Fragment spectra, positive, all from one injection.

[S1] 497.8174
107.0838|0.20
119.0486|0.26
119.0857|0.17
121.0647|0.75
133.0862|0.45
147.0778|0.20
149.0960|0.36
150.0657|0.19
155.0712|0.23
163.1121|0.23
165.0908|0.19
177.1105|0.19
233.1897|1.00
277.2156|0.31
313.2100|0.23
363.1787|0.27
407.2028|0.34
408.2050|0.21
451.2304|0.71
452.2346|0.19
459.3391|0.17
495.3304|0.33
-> Small ions: 163.1121 C11H15O+, 155.0712 C8H11O3+, 119.0857 C9H11+. tR 358 s.

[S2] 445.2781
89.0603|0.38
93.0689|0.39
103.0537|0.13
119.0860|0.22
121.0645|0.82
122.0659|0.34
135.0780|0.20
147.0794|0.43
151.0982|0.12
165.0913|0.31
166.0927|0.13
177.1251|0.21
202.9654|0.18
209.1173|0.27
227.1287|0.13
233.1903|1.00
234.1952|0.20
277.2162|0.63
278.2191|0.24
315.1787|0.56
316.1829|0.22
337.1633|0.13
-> Small ions: 119.0860 C9H11+, 103.0537 C8H7+, 89.0603 C4H9O2+. tR 360 s.

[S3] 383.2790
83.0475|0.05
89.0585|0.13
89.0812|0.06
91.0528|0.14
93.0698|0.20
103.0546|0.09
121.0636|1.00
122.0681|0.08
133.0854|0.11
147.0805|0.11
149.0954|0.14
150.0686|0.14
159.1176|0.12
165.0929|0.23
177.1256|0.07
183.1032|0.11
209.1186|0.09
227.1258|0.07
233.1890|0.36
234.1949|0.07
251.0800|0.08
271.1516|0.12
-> Small ions: 159.1176 C12H15+, 103.0546 C8H7+, 93.0698 C7H9+. tR 360 s.

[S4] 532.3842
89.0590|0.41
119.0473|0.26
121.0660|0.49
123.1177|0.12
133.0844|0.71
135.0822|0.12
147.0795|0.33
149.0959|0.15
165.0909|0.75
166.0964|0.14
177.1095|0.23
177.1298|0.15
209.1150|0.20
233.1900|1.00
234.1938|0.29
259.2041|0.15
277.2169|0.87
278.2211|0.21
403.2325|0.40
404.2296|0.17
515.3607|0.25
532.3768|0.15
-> Peaks explained: 277.2169 C18H29O2+, 233.1900 C16H25O+. Likely CC(C)(C)CC(C)(C)c1ccc(OCCOCCOCCOCCOCCOCCOCCO)cc1 (C28H50O8, [M+NH4]+). tR 364 s.
Structure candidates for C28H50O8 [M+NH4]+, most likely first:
  CC(C)(C)CC(C)(C)c1ccc(OCCOCCOCCOCCOCCOCCOCCO)cc1: 0.73
  none of these: 0.27

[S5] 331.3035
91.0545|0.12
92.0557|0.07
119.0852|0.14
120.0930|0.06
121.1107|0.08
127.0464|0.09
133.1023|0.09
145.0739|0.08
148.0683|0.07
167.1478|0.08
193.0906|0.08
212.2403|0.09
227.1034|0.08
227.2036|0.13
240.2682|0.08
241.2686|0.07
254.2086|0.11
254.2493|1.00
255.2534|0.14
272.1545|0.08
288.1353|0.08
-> Small ions: 119.0852 C9H11+, 91.0545 C7H7+. tR 377 s.

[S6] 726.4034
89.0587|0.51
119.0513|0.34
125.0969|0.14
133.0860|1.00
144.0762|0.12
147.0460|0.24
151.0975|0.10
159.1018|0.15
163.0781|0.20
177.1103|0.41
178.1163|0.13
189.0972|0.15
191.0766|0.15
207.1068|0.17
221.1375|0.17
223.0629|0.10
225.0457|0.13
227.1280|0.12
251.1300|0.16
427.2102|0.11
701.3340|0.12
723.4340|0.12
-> Small ions: 144.0762 C5H10N3O2+, 125.0969 C8H13O+, 89.0587 C4H9O2+. tR 381 s.

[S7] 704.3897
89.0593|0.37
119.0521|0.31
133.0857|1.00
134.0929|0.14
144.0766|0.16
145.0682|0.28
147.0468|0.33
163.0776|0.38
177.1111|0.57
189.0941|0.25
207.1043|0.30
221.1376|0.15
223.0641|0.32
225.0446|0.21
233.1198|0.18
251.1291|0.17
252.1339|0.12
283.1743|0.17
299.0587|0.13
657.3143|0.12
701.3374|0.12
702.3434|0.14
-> Small ions: 89.0593 C4H9O2+. tR 381 s.

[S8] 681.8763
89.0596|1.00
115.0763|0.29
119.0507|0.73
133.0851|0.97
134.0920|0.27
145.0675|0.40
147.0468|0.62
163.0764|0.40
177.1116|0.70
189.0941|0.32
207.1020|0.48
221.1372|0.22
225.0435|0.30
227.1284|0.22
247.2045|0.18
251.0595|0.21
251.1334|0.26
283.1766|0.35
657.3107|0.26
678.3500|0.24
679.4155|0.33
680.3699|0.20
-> Small ions: 115.0763 C6H11O2+, 89.0596 C4H9O2+. tR 383 s.

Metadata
Species: Homo sapiens
MS platform: maXis
This injection: extract: methanol 100%; method: reverse phase C18, ESI positive, maXis Impact HD; treatment: immunosuppressant therapy after organ transplant; time: clinic visit; material: hand skin swab; side: Right; clinical group: transplant recipients, chronic illness
Dataset: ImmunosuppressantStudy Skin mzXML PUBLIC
